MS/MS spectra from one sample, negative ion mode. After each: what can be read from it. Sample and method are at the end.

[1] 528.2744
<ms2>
  <Peak Mz="45.0002" rel="68"/>
  <Peak Mz="78.9541" rel="34"/>
  <Peak Mz="96.9566" rel="34"/>
  <Peak Mz="140.0105" rel="102" annotation="C2H7NO4P-"/>
  <Peak Mz="196.0401" rel="68"/>
  <Peak Mz="205.1945" rel="68" annotation="C15H25-"/>
  <Peak Mz="242.0395" rel="102"/>
  <Peak Mz="259.2440" rel="136" annotation="C19H31-"/>
  <Peak Mz="279.2302" rel="170"/>
  <Peak Mz="303.2332" rel="1000" annotation="C20H31O2-"/>
  <Peak Mz="304.2323" rel="34"/>
</ms2>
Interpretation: Ion C26H43NO8P-, likely [M-H]- of C26H44NO8P; structure open. Estimated probability 0.85. Observed at 0.6 min.
Possible structures for C26H44NO8P [M-H]- (probability): CCCCCC=CCC=CCC=CCC=CCCCC(=O)OC(COC=O)COP(=O)(O)OCCN (in silico) (12%); CCCCCC=CCC=CCC=CCC=CCCCC(=O)OCC(COP(=O)(O)OCCN)OC=O (in silico) (6%); none of these (82%)

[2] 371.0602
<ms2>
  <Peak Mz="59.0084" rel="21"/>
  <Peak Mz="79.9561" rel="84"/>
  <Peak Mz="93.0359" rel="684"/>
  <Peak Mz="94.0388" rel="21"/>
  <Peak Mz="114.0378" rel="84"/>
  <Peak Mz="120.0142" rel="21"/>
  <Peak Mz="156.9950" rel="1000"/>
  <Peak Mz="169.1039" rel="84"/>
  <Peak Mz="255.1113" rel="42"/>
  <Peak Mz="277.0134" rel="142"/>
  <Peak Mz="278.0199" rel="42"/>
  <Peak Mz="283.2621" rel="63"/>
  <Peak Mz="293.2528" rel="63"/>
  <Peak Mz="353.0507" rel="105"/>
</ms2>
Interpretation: Mass differences fit H2O to 353.0507. Candidate ion formulas, none certain: C15H14F2N2O5P- 0.55. Top candidate: [M-H]- of C15H15F2N2O5P. Under C15H14F2N2O5P-: main product ions: 353.0507 C15H12F2N2O4P-, 114.0378 C2H6F2NO2-, 93.0359 C3H6FO2-. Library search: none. Observed at 0.6 min.

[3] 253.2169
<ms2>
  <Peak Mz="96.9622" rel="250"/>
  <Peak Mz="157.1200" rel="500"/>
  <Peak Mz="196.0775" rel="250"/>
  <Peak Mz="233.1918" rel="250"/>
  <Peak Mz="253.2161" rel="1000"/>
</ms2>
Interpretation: Ion formula C16H29O2-; adduct and structure open. Possibly formed in the source. Observed at 0.6 min.

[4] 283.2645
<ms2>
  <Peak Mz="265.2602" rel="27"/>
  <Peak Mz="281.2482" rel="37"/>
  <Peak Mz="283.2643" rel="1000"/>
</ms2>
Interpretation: Ion formula probably C18H35O2-. This scan alone may not settle the call. Observed at 0.7 min.

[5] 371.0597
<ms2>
  <Peak Mz="79.9561" rel="69"/>
  <Peak Mz="93.0345" rel="497" annotation="C6H5O-"/>
  <Peak Mz="156.9966" rel="1000" annotation="C6H5O3S-"/>
  <Peak Mz="277.0202" rel="131"/>
  <Peak Mz="353.0504" rel="56" annotation="C19H13O5S-"/>
  <Peak Mz="371.0560" rel="903" annotation="precursor"/>
</ms2>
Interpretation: Tentatively 2-[hydroxy-bis(4-hydroxyphenyl)methyl]benzenesulfonic acid, O=S(=O)(O)c1ccccc1C(O)(c1ccc(O)cc1)c1ccc(O)cc1 (C19H16O6S, [M-H]-). Estimated probability 0.59. Observed at 0.7 min.
Possible structures for C19H16O6S [M-H]- (probability): 2-[hydroxy-bis(4-hydroxyphenyl)methyl]benzenesulfonic acid, O=S(=O)(O)c1ccccc1C(O)(c1ccc(O)cc1)c1ccc(O)cc1 (59%); none of these (41%)

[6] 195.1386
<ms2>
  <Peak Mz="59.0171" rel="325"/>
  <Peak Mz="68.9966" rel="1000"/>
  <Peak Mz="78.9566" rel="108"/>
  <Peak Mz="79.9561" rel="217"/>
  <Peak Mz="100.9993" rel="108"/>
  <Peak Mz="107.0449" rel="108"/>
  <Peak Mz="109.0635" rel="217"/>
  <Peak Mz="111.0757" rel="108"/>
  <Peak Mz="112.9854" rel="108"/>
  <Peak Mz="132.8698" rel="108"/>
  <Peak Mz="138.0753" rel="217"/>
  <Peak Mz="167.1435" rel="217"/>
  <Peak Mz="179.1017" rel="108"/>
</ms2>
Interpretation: Ion C12H19O2-, likely [M-H]- of C12H20O2; structure open. Much of the strong signal is not assigned to this ion. Observed at 0.7 min.

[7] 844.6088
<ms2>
  <Peak Mz="61.9908" rel="34"/>
  <Peak Mz="129.0541" rel="34"/>
  <Peak Mz="141.0132" rel="25"/>
  <Peak Mz="281.2437" rel="83"/>
  <Peak Mz="687.5361" rel="42"/>
  <Peak Mz="742.5068" rel="25"/>
  <Peak Mz="742.5451" rel="34"/>
  <Peak Mz="757.5531" rel="34"/>
  <Peak Mz="770.5683" rel="1000" annotation="C43H81NO8P-"/>
  <Peak Mz="771.5711" rel="139"/>
  <Peak Mz="831.4870" rel="42"/>
  <Peak Mz="831.6167" rel="84"/>
  <Peak Mz="831.6410" rel="34"/>
  <Peak Mz="844.5972" rel="80" annotation="precursor"/>
</ms2>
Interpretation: Ion formula probably C46H87NO10P-. This scan alone may not settle the call. Estimated probability 0.84. Observed at 0.7 min.

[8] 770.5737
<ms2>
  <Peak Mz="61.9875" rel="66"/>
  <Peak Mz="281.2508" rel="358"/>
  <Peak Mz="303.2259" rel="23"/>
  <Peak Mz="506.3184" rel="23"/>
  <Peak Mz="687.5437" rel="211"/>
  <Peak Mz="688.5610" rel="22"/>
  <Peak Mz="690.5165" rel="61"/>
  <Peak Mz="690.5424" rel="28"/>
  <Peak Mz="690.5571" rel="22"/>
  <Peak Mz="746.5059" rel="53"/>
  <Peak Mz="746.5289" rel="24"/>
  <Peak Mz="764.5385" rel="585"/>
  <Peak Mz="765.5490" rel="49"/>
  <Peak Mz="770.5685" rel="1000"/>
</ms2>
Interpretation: Ion formula probably C43H81NO8P-. Observed at 0.6 min.

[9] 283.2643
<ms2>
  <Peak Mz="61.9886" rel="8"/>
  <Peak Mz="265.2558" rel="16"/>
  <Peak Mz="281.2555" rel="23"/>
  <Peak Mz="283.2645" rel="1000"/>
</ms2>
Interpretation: Ion formula C18H35O2-; adduct and structure open. Observed at 0.6 min.

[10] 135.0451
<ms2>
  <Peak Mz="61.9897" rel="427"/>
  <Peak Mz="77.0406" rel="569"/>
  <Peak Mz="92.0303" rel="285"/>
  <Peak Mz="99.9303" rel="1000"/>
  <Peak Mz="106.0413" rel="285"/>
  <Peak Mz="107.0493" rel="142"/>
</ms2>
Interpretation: Ion formula C8H7O2-; adduct and structure open. Much of the strong signal is not assigned to this ion. Observed at 0.7 min.

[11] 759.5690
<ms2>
  <Peak Mz="255.2325" rel="52" annotation="C16H31O2-"/>
  <Peak Mz="281.2460" rel="86"/>
  <Peak Mz="283.2479" rel="52"/>
  <Peak Mz="327.2261" rel="113"/>
  <Peak Mz="327.2363" rel="52"/>
  <Peak Mz="328.2283" rel="69" annotation="C21H30NO2-"/>
  <Peak Mz="659.5059" rel="69"/>
  <Peak Mz="673.5192" rel="165"/>
  <Peak Mz="685.5296" rel="1000" annotation="C38H74N2O6P-"/>
  <Peak Mz="686.5233" rel="69"/>
  <Peak Mz="747.5080" rel="441"/>
  <Peak Mz="747.5695" rel="68"/>
  <Peak Mz="748.5149" rel="143"/>
  <Peak Mz="759.5732" rel="97" annotation="precursor"/>
</ms2>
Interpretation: Ion formula probably C41H80N2O8P-. Estimated probability 0.75. Observed at 0.6 min.

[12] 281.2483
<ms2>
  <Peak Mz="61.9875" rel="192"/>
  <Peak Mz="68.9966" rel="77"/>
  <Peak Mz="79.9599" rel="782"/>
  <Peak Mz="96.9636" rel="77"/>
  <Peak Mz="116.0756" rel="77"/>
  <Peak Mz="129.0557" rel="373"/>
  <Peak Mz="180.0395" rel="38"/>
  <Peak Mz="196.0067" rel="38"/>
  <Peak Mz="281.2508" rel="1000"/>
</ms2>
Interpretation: Ion formula probably C18H33O2-. Possibly formed in the source. Much of the strong signal is not assigned to this ion. Observed at 0.6 min.

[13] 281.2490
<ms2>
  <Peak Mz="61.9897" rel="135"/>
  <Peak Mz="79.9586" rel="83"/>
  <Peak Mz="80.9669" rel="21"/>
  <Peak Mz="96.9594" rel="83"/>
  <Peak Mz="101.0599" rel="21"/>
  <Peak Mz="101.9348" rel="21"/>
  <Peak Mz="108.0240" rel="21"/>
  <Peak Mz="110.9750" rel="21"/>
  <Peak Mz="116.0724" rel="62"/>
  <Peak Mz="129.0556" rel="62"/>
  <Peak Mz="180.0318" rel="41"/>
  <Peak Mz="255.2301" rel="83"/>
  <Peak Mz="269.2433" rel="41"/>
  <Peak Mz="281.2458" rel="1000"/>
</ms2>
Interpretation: Ion formula probably C18H33O2-. This scan alone may not settle the call. Observed at 0.7 min.

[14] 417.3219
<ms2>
  <Peak Mz="59.0138" rel="1000" annotation="C2H3O2-"/>
  <Peak Mz="61.9853" rel="13"/>
</ms2>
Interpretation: Ion formula probably C23H45O6-. Estimated probability 0.90. Observed at 0.6 min.

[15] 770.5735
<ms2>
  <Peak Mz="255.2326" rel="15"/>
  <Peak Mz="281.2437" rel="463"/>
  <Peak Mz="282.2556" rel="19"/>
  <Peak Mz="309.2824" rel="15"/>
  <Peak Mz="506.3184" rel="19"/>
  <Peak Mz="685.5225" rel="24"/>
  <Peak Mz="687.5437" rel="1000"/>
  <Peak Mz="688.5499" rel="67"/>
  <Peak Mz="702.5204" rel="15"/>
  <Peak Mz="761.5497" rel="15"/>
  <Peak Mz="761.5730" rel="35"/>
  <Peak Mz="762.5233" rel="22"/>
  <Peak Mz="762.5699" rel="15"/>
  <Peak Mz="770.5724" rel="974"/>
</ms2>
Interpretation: Ion formula probably C43H81NO8P-. This ion alone may not settle the call. Observed at 0.6 min.

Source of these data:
Organism: Homo sapiens
Acquired on: ABI Sciex 6600 TripleTOF
Preparation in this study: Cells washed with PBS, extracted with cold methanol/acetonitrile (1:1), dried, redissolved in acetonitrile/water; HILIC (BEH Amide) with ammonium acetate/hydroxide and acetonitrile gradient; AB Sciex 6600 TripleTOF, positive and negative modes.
Study design: Untargeted metabolomics of wild-type and circLARP2-deficient (CRISPR knockout) PLC hepatocellular carcinoma cells. The study asks how loss of this circular RNA changes cellular metabolism and lipid content.
This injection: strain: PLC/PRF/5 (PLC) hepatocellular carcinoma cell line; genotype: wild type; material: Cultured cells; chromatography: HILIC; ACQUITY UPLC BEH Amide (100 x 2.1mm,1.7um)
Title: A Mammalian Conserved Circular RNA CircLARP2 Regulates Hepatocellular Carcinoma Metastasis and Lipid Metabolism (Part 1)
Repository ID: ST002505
